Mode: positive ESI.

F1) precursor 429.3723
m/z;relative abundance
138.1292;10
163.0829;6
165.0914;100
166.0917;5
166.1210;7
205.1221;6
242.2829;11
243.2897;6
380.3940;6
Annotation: Best ion formula, uncertain: C29H49O2+. Retention 9.0 min.
Assigned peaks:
- 165.0914 C10H13O2+
- 205.1221 C13H17O2+

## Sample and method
Species: Acinonyx jubatus
Mass spectrometer: maXis
Material: feces
Health: healthy
Time: day 20 of diet change
Dataset: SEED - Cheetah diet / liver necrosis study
